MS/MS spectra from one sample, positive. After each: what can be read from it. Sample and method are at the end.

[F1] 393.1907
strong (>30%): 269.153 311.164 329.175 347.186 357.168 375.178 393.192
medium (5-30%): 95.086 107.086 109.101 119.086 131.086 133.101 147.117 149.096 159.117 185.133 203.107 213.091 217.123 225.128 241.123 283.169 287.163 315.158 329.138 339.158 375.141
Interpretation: By mass alone: 159.117 C12H15+, 149.096 C10H13O+, 147.117 C11H15+, 133.101 C10H13+, 131.086 C10H11+, 119.086 C9H11+, 109.101 C8H13+, 107.086 C8H11+, 95.086 C7H11+. RT = 421 s

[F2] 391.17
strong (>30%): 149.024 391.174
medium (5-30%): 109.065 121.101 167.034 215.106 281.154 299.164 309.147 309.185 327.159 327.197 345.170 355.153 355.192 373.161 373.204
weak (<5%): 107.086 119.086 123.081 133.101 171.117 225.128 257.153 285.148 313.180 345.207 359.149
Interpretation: Probably not a sample metabolite as such: calcium adduct ion, CaC16H33NO5S+. Estimated probability 0.53. RT = 422 s

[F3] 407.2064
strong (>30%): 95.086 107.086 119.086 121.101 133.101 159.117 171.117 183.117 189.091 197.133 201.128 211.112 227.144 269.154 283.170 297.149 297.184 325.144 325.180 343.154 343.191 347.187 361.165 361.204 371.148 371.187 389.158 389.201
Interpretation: By mass alone: 171.117 C13H15+, 159.117 C12H15+, 133.101 C10H13+, 121.101 C9H13+, 119.086 C9H11+, 107.086 C8H11+, 95.086 C7H11+. RT = 423 s

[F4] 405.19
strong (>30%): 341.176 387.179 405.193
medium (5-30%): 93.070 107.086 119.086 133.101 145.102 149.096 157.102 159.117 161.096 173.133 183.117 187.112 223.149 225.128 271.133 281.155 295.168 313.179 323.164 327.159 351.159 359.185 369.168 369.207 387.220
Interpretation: By mass alone: 173.133 C13H17+, 159.117 C12H15+, 149.096 C10H13O+, 133.101 C10H13+, 119.086 C9H11+, 107.086 C8H11+, 93.070 C7H9+. RT = 423 s

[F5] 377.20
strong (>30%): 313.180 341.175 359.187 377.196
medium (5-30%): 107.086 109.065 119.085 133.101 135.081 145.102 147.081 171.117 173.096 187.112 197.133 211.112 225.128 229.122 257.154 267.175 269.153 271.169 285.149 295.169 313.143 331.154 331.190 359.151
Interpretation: Probably not a sample metabolite as such: calcium adduct ion, CaC17H36NO3Cl+. Estimated probability 0.52. RT = 424 s

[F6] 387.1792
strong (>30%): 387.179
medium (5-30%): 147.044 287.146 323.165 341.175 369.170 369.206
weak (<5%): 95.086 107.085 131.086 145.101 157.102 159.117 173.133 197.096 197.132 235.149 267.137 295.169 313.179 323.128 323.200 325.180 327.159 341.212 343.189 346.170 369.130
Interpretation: By mass alone: 173.133 C13H17+, 159.117 C12H15+, 131.086 C10H11+, 107.085 C8H11+, 95.086 C7H11+. RT = 428 s

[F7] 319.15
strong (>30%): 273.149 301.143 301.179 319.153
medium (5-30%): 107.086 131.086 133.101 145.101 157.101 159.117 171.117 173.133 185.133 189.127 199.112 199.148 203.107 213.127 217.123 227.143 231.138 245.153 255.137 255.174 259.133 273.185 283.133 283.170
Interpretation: By mass alone: 171.117 C13H15+, 159.117 C12H15+, 133.101 C10H13+, 131.086 C10H11+, 107.086 C8H11+. RT = 428 s

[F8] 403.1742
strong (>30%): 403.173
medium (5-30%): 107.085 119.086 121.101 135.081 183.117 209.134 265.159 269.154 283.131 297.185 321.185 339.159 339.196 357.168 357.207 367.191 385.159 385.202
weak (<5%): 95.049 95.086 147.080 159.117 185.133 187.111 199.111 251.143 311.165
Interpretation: By mass alone: 159.117 C12H15+, 135.081 C9H11O+, 121.101 C9H13+, 119.086 C9H11+, 107.085 C8H11+, 95.086 C7H11+, 95.049 C6H7O+. RT = 429 s

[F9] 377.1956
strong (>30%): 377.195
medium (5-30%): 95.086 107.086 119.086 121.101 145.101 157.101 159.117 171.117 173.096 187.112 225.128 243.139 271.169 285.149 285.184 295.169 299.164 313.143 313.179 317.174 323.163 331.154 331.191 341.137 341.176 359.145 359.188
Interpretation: By mass alone: 171.117 C13H15+, 159.117 C12H15+, 121.101 C9H13+, 119.086 C9H11+, 107.086 C8H11+, 95.086 C7H11+. RT = 432 s

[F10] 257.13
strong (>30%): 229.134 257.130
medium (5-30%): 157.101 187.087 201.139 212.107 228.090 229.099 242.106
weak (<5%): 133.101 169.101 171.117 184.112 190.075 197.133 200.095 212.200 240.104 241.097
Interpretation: By mass alone: 171.117 C13H15+. RT = 433 s

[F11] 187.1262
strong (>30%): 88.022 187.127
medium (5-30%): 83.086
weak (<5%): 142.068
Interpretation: By mass alone: 83.086 C6H11+. RT = 434 s

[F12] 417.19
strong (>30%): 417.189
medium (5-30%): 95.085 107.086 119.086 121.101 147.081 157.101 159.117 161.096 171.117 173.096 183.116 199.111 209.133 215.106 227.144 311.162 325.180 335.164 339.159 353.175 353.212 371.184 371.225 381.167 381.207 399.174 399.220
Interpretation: By mass alone: 171.117 C13H15+, 159.117 C12H15+, 121.101 C9H13+, 119.086 C9H11+, 107.086 C8H11+, 95.085 C7H11+. RT = 435 s

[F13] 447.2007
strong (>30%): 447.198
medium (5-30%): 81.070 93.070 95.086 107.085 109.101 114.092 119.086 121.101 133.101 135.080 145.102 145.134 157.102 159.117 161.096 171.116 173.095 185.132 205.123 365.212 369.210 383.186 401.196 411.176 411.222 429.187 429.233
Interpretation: By mass alone: 171.116 C13H15+, 159.117 C12H15+, 145.134 C7H17N2O+, 135.080 C9H11O+, 133.101 C10H13+, 121.101 C9H13+, 119.086 C9H11+, 114.092 C6H12NO+, 109.101 C8H13+, 107.085 C8H11+, 95.086 C7H11+, 93.070 C7H9+, 81.070 C6H9+. RT = 436 s

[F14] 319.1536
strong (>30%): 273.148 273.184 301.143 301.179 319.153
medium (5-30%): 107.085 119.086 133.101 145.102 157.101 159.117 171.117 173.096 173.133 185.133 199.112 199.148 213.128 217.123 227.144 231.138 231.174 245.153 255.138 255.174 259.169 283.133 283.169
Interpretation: By mass alone: 171.117 C13H15+, 159.117 C12H15+, 133.101 C10H13+, 119.086 C9H11+, 107.085 C8H11+. RT = 439 s

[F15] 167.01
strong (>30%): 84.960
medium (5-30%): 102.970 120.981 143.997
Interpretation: Probably not a sample metabolite as such: calcium adduct ion, CaC3H8N2O2Na+. Estimated probability 0.86. RT = 441 s

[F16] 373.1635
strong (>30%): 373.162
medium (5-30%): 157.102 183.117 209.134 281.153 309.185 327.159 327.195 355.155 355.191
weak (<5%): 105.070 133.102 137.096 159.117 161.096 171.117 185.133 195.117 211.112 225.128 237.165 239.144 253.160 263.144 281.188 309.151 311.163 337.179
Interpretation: By mass alone: 171.117 C13H15+, 159.117 C12H15+, 137.096 C9H13O+, 133.102 C10H13+, 105.070 C8H9+. RT = 442 s

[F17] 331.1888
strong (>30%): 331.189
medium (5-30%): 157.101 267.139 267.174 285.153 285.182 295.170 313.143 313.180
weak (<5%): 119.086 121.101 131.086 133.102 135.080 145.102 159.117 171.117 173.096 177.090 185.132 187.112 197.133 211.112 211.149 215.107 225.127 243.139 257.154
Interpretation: By mass alone: 171.117 C13H15+, 159.117 C12H15+, 135.080 C9H11O+, 133.102 C10H13+, 131.086 C10H11+, 121.101 C9H13+, 119.086 C9H11+. RT = 443 s

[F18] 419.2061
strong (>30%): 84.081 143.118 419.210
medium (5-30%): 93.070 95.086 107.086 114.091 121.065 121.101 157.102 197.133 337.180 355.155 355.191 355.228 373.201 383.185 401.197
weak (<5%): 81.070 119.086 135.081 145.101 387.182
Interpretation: By mass alone: 143.118 C7H15N2O+, 121.101 C9H13+, 121.065 C8H9O+, 114.091 C6H12NO+, 107.086 C8H11+, 95.086 C7H11+, 93.070 C7H9+, 84.081 C5H10N+. RT = 443 s

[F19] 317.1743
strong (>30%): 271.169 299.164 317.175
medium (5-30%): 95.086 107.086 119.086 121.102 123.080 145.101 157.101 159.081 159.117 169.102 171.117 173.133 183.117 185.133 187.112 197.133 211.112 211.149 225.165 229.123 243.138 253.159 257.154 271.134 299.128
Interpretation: By mass alone: 173.133 C13H17+, 171.117 C13H15+, 169.102 C13H13+, 159.117 C12H15+, 123.080 C8H11O+, 121.102 C9H13+, 119.086 C9H11+, 107.086 C8H11+, 95.086 C7H11+. RT = 444 s

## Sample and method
Source given for the study: environmental samples
Instrument: Q Exactive
Preparation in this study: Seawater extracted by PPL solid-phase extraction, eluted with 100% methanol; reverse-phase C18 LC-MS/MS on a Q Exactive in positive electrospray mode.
Material: seawater dissolved organic matter
Method: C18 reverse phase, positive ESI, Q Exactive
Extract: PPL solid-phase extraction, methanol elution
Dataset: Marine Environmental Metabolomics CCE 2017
